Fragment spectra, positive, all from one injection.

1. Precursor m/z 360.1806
#1 105.030 [1162]
#2 163.074 [10000] <C10H11O2+>
#3 165.052 [1140]
#4 191.033 [1096] <C10H7O4+>
#5 208.047 [965]
#6 237.185 [899]
#7 253.214 [1470]
#8 275.208 [614]
#9 277.012 [614]
#10 343.159 [1470]
Annotation?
Best ion formula, uncertain: C20H26NO5+. This scan alone may not settle the call. Estimated probability 0.84. Elutes at 3.5 min.

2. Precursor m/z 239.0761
#1 75.042 [1245]
#2 95.084 [1071]
#3 96.992 [767] <C4HO3+>
#4 97.100 [753]
#5 122.055 [376]
#6 131.033 [10000] <C5H7O4+>
#7 147.122 [1013]
#8 161.127 [839]
#9 179.147 [839]
#10 199.017 [912]
#11 234.029 [811]
What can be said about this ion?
Best ion formula, uncertain: C8H15O8+. Estimated probability 0.40. Elutes at 3.6 min.

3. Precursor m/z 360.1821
#1 105.034 [1700] <C7H5O+>
#2 123.082 [1056] <C8H11O+>
#3 163.076 [10000] <C10H11O2+>
#4 164.077 [1349]
#5 181.031 [2639]
#6 253.212 [1495]
#7 274.020 [1788]
#8 317.979 [1877]
#9 318.070 [1936]
#10 358.144 [762]
What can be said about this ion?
Best ion formula, uncertain: C20H26NO5+. This scan alone may not settle the call. Estimated probability 0.69. Elutes at 3.6 min.

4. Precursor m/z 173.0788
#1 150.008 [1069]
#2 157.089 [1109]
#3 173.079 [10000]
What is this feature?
Best ion formula, uncertain: C6H14NaO4+. Possibly formed in the source. Elutes at 3.7 min.

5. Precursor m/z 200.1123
#1 75.045 [1010] <C3H7O2+>
#2 91.038 [10000] <C3H7O3+>
#3 100.073 [1198]
#4 109.029 [333]
#5 113.094 [448]
#6 115.071 [208]
#7 153.087 [562]
#8 155.105 [573]
#9 163.143 [573]
#10 171.041 [635]
#11 183.101 [594]
#12 200.111 [1833] <C6H18NO6+ (precursor)>
Best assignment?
Ion C6H18NO6+, likely [M+NH4]+ of C6H14O6; structure open. This scan alone may not settle the call. Estimated probability 0.91. Elutes at 3.7 min.

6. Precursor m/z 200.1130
#1 91.039 [10000] <C3H7O3+>
#2 114.954 [1442]
#3 120.981 [425]
#4 153.003 [832]
#5 156.101 [980]
#6 166.104 [629]
#7 175.045 [758]
#8 176.978 [1109]
#9 184.118 [1331]
#10 186.990 [1220]
What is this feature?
Best ion formula, uncertain: C6H18NO6+. Estimated probability 0.58. Elutes at 3.7 min.

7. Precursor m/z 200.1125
#1 75.047 [1031]
#2 91.039 [10000] <C3H7O3+>
#3 92.051 [834]
#4 115.078 [602]
#5 124.079 [591]
#6 135.050 [834]
#7 139.035 [406]
#8 161.013 [707]
#9 166.108 [1460]
#10 178.998 [765]
#11 182.022 [591]
#12 185.117 [533]
#13 187.085 [579]
Identity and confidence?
Ion C6H18NO6+, likely [M+NH4]+ of C6H14O6; structure open. This scan alone may not settle the call. Estimated probability 0.91. Elutes at 3.7 min.

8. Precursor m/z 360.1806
#1 163.075 [10000] <C10H11O2+>
#2 164.080 [1166]
#3 181.040 [803]
#4 201.049 [773]
#5 208.109 [591]
#6 260.999 [379]
#7 261.108 [637]
#8 266.102 [651] <C13H16NO5+ (C7H10 lost)>
#9 295.257 [1394]
#10 335.207 [879]
Annotation?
Best ion formula, uncertain: C20H26NO5+. Estimated probability 0.65. Elutes at 3.8 min.

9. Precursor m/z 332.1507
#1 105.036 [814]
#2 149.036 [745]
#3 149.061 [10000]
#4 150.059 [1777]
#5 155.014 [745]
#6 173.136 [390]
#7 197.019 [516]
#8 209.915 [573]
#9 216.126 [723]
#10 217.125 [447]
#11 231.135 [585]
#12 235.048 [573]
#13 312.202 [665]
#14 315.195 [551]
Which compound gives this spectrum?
Best ion formula, uncertain: C18H22NO5+. This scan alone may not settle the call. Elutes at 3.8 min.

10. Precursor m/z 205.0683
#1 81.030 [492]
#2 99.006 [10000] <C2H4NaO3+>
#3 100.118 [288]
#4 130.979 [1204]
#5 144.994 [1017]
#6 157.049 [593]
#7 162.083 [1220]
#8 169.086 [1152]
#9 175.023 [916]
#10 205.067 [2017] <C6H14NaO6+ (precursor)>
Which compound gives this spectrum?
Best ion formula, uncertain: C6H14NaO6+. This ion alone may not settle the call. Estimated probability 0.73. Elutes at 3.9 min.

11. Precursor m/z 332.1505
#1 149.059 [10000] <C9H9O2+>
#2 150.051 [1015]
#3 169.096 [865]
#4 217.075 [612]
#5 297.165 [791]
#6 310.187 [851]
#7 315.125 [895]
Identity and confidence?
Best ion formula, uncertain: C18H22NO5+. This scan alone may not settle the call. Estimated probability 0.81. Elutes at 3.9 min.
Structure candidates for C18H18O5 [M+NH4]+, most likely first: Diethylene glycol dibenzoate, O=C(OCCOCCOC(=O)c1ccccc1)c1ccccc1 (0.29) | not listed (0.71)

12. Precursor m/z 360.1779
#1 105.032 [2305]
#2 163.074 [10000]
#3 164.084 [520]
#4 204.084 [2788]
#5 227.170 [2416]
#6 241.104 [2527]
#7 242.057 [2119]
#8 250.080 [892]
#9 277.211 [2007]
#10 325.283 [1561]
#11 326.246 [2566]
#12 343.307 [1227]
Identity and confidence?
Best ion formula, uncertain: C20H26NO5+. This scan alone may not settle the call. Elutes at 3.9 min.

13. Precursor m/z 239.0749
#1 105.033 [978] <C7H5O+>
#2 123.073 [1181]
#3 126.842 [461]
#4 131.029 [10000]
#5 132.989 [720]
#6 140.064 [886]
#7 145.016 [775]
#8 160.002 [904]
#9 163.074 [701]
#10 175.129 [1273]
#11 179.005 [1346]
#12 195.120 [682]
#13 223.126 [664]
#14 223.183 [1162]
Best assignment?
Best ion formula, uncertain: C10H9F2N4O+. This scan alone may not settle the call. Estimated probability 0.68. Elutes at 4.1 min.

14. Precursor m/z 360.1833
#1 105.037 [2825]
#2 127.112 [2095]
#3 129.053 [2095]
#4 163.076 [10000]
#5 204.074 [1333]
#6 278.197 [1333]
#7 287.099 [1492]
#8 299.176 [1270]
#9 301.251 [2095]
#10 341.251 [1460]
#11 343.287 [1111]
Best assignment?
Fragments with one fitting formula: 127.112 C8H15O+. Ranked ion formulas (unconfirmed): C17H30NO5S+ (55% of fragment height). Elutes at 4.2 min.

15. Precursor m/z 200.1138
#1 75.044 [2306] <C3H7O2+>
#2 91.040 [10000] <C3H7O3+>
#3 92.045 [1138]
#4 100.078 [1198]
#5 115.076 [1288]
#6 157.047 [839]
#7 157.120 [778]
#8 165.093 [913]
#9 166.112 [1542]
#10 167.107 [1078]
#11 168.109 [404]
#12 173.128 [718]
#13 181.125 [479]
#14 184.096 [1243]
Identity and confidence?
Best ion formula, uncertain: C6H18NO6+. This scan alone may not settle the call. Estimated probability 0.73. Elutes at 4.2 min.

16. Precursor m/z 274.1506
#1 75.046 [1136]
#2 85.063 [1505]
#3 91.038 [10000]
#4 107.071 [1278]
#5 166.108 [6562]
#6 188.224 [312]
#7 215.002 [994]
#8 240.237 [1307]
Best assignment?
Fragments with one fitting formula: 107.071 C4H11O3+. Elutes at 4.2 min.

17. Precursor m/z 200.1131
#1 75.044 [1659] <C3H7O2+>
#2 91.039 [10000] <C3H7O3+>
#3 97.061 [1844]
#4 100.073 [744]
#5 100.975 [837]
#6 115.075 [744]
#7 151.008 [961]
#8 151.039 [790]
#9 153.010 [698]
#10 171.043 [698]
#11 200.112 [1752] <C6H18NO6+ (precursor)>
What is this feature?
Ion C6H18NO6+, likely [M+NH4]+ of C6H14O6; structure open. This scan alone may not settle the call. Estimated probability 0.91. Elutes at 4.3 min.

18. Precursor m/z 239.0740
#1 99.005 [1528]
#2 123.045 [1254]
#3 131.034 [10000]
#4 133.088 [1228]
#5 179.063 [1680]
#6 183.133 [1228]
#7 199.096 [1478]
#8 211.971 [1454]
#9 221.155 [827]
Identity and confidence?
Best ion formula, uncertain: C10H9F2N4O+. This scan alone may not settle the call. Some main peaks are unassigned, so the spectrum may be mixed. Elutes at 4.3 min.

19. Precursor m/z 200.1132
#1 75.046 [1780]
#2 75.067 [2147]
#3 91.039 [10000] <C3H7O3+>
#4 100.074 [1500]
#5 125.097 [338]
#6 155.108 [883]
#7 165.089 [500]
#8 166.111 [632]
#9 168.031 [294]
#10 174.124 [647]
#11 183.100 [1897]
#12 183.145 [1059]
What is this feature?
Composition C6H18NO6+; not identified further. This scan alone may not settle the call. Estimated probability 0.95. Elutes at 4.3 min.

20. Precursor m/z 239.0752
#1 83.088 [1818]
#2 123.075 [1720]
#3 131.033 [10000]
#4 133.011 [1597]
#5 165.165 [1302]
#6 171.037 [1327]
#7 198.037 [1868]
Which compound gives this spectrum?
Best ion formula, uncertain: C10H9F2N4O+. This scan alone may not settle the call. Some main peaks are unassigned, so the spectrum may be mixed. Elutes at 4.3 min.

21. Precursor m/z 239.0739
#1 101.061 [1576]
#2 131.030 [10000] <C6H5F2O+>
#3 223.132 [728]
Identity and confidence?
Best ion formula, uncertain: C10H9F2N4O+. This scan alone may not settle the call. Estimated probability 0.71. Elutes at 4.4 min.

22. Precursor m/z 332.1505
#1 86.059 [1141]
#2 111.116 [699] <C8H15+>
#3 124.086 [842]
#4 149.059 [10000] <C9H9O2+>
#5 150.064 [1698]
#6 173.084 [828]
#7 233.073 [970]
#8 233.121 [556]
#9 243.125 [770]
#10 263.078 [1213]
#11 270.011 [714]
#12 278.130 [856]
#13 297.206 [1027]
#14 315.119 [813]
What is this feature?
Ion C18H22NO5+, likely [M+NH4]+ of C18H18O5; structure open. Estimated probability 0.71. Elutes at 4.4 min.
Structure candidates for C18H18O5 [M+NH4]+, most likely first: Diethylene glycol dibenzoate, O=C(OCCOCCOC(=O)c1ccccc1)c1ccccc1 (0.19) | not listed (0.81)

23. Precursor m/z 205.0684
#1 81.031 [906] <C3H6NaO+>
#2 99.005 [10000] <C2H4NaO3+>
#3 100.075 [832]
#4 107.089 [714]
#5 137.097 [862]
#6 148.087 [951]
#7 175.023 [4324]
#8 203.072 [654]
#9 205.071 [2986]
Best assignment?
Ion C6H14NaO6+, likely [M+Na]+ of C6H14O6; structure open. This ion alone may not settle the call. Estimated probability 0.75. Elutes at 4.5 min.

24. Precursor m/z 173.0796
#1 94.074 [1489]
#2 99.042 [1919] <C3H8NaO2+ (C3H6O2 lost)>
#3 122.019 [1400]
#4 128.951 [587]
#5 131.031 [1648] <C3H8NaO4+ (C3H6 lost)>
#6 133.001 [880]
#7 173.079 [10000] <C6H14NaO4+ (precursor)>
Identity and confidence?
Best ion formula, uncertain: C6H14NaO4+. This scan alone may not settle the call. Estimated probability 0.63. Elutes at 4.6 min.

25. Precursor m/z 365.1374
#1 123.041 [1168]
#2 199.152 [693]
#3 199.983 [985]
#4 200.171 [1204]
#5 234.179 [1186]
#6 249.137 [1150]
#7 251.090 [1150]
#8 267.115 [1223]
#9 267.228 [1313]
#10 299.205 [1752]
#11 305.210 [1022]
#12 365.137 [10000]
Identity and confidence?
Best ion formula, uncertain: C20H22NaO5+. This ion alone may not settle the call. Elutes at 4.6 min.

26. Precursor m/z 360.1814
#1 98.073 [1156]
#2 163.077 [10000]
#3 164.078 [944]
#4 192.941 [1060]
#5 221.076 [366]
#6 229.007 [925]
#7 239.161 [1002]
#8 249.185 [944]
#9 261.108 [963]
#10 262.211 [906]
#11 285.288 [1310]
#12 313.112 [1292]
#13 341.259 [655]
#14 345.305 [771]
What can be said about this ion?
Best ion formula, uncertain: C20H26NO5+. This ion alone may not settle the call. Elutes at 4.6 min.

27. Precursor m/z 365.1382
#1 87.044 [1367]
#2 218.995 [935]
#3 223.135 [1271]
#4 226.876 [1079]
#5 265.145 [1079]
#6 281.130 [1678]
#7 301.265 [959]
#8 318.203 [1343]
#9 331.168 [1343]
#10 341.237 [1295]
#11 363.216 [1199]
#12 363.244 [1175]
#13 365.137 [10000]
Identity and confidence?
Composition C20H22NaO5+; not identified further. This ion alone may not settle the call. Elutes at 4.6 min.

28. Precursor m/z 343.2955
#1 105.031 [327]
#2 139.078 [234]
#3 163.075 [344]
#4 237.080 [231]
#5 240.232 [10000] <C15H30NO+>
#6 241.238 [1481]
#7 255.134 [217]
#8 309.294 [207]
#9 325.291 [210]
#10 343.297 [3557] <C19H39N2O3+ (precursor)>
What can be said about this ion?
Best ion formula, uncertain: C19H39N2O3+. This scan alone may not settle the call. Estimated probability 0.88. Elutes at 4.6 min.

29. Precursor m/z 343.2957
#1 141.088 [867]
#2 163.076 [2654] <C10H11O2+>
#3 164.079 [1204]
#4 183.171 [1327]
#5 205.121 [726]
#6 230.053 [1433]
#7 236.973 [1133]
#8 240.231 [10000] <C15H30NO+>
#9 255.055 [743]
#10 267.068 [708]
#11 274.701 [1062]
#12 306.213 [708]
#13 311.108 [867]
#14 343.291 [1876] <C19H39N2O3+ (precursor)>
What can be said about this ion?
Best ion formula, uncertain: C19H39N2O3+. This scan alone may not settle the call. Estimated probability 0.88. Elutes at 4.7 min.

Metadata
Acquired on: maXis
Run type: blank
Project: Colgate facial cleanser longitudinal study Skin samples
